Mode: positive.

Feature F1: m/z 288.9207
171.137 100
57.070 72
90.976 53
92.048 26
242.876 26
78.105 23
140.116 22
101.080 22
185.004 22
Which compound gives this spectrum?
Formula: undetermined. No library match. The spectrum may be mixed. tR 13.2 min. Energy setting: 35.

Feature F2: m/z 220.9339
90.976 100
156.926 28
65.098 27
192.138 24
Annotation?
Reads as inorganic or metal-containing ion. Estimated probability 0.65. tR 13.2 min. Energy setting: 35.

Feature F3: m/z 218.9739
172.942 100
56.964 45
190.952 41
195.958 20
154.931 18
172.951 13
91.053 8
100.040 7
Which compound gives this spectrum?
Reads as inorganic or metal-containing ion. Estimated probability 0.80. tR 13.2 min. Energy setting: 35.

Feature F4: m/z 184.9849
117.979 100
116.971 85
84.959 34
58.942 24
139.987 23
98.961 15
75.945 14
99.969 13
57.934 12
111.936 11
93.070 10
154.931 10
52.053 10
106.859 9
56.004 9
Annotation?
Reads as inorganic or metal-containing ion. Estimated probability 0.80. tR 13.2 min. Energy setting: 35.

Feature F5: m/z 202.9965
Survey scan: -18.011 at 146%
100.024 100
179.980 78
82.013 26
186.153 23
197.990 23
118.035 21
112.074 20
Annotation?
Probably not a sample metabolite as such: magnesium adduct ion, MgC4H7N2O4S+. Estimated probability 0.50. tR 13.2 min. Energy setting: 35.

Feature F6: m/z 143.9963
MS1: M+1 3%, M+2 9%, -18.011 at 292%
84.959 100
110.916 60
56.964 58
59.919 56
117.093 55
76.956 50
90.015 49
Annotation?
Reads as inorganic or metal-containing ion. Estimated probability 0.65. tR 13.3 min. Energy setting: 35.

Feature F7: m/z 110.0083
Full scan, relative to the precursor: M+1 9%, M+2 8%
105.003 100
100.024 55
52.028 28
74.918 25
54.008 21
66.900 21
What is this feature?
Probably not a sample metabolite as such: magnesium adduct ion, MgC3H4NO2+. This scan alone may not settle the call. Estimated probability 0.94. tR 13.3 min. Energy setting: 35.

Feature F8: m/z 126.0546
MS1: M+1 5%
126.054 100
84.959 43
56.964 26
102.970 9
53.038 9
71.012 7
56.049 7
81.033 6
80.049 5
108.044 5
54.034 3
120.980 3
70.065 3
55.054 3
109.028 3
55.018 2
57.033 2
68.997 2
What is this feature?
Likely formula C6H7NO2 ([M+H]+, ion C6H8NO2+). tR 13.3 min. Energy setting: 35.

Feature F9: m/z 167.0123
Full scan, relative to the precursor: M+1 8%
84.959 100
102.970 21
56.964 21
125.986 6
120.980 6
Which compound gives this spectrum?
Reads as inorganic or metal-containing ion. Estimated probability 0.80. tR 13.3 min. Energy setting: 35.

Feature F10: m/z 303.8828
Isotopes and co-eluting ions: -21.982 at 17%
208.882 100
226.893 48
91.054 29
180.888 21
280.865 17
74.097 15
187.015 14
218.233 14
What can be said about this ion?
Reads as inorganic or metal-containing ion. Estimated probability 0.80. tR 13.3 min. Energy setting: 35.

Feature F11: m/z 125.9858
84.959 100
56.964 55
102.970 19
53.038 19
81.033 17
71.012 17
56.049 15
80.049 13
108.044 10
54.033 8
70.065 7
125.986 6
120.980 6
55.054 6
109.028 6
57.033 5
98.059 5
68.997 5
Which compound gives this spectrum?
Probably not a sample metabolite as such: calcium adduct ion, CaC3H4NO2+. Estimated probability 0.65. The spectrum may be mixed. tR 13.3 min. Energy setting: 35.

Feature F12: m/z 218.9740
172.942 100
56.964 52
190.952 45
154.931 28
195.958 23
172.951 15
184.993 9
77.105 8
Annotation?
Reads as inorganic or metal-containing ion. Estimated probability 0.80. tR 13.3 min. Energy setting: 35.

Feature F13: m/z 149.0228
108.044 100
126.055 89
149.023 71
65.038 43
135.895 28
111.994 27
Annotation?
Tentative composition C8H5O3+. May be an in-source fragment. Some main peaks are unassigned, so the spectrum may be mixed. The spectrum may be mixed. tR 13.3 min. Energy setting: 35.

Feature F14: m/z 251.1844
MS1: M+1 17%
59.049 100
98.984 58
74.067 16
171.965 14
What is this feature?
The ion is C12H27O5+. This scan alone may not settle the call. Estimated probability 0.91. tR 13.3 min. Energy setting: 35.
Assigned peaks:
59.049: C3H7O+ loss of C9H20O4
Possible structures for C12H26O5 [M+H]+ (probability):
0.30 Tetrapropylene glycol, CC(O)COC(C)COC(C)COC(C)CO
0.70 something else

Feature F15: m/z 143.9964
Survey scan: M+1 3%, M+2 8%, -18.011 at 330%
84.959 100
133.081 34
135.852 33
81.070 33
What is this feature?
Reads as inorganic or metal-containing ion. This scan alone may not settle the call. Estimated probability 0.78. tR 13.3 min. Energy setting: 35.

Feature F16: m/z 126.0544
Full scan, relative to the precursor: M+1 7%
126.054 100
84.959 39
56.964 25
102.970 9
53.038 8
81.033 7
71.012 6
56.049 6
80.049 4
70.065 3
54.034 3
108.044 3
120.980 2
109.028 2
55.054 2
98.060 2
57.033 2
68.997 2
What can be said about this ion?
Likely formula C6H7NO2 ([M+H]+, ion C6H8NO2+). tR 13.3 min. Energy setting: 35.

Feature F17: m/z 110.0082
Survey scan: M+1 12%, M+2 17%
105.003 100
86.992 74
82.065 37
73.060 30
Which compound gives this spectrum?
Probably not a sample metabolite as such: magnesium adduct ion, MgC3H4NO2+. Estimated probability 0.66. tR 13.3 min. Energy setting: 35.

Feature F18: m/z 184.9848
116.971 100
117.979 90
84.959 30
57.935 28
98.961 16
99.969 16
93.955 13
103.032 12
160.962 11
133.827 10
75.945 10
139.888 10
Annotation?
Reads as inorganic or metal-containing ion. Estimated probability 0.80. tR 13.3 min. Energy setting: 35.

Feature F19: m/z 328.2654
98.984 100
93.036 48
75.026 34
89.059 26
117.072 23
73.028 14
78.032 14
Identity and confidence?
Formula: undetermined. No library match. The spectrum may be mixed. tR 13.3 min. Energy setting: 35.

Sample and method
Source: Homo sapiens
Mass spectrometer: Obitrap ID-X Tribrid
Material: tibial bone
Method: HILIC, positive ESI, metabolomics
Time: 2-10 days (fresh, pre-placement)
Clinical group: deceased body donor
Decomposition stage: Fresh
Dataset: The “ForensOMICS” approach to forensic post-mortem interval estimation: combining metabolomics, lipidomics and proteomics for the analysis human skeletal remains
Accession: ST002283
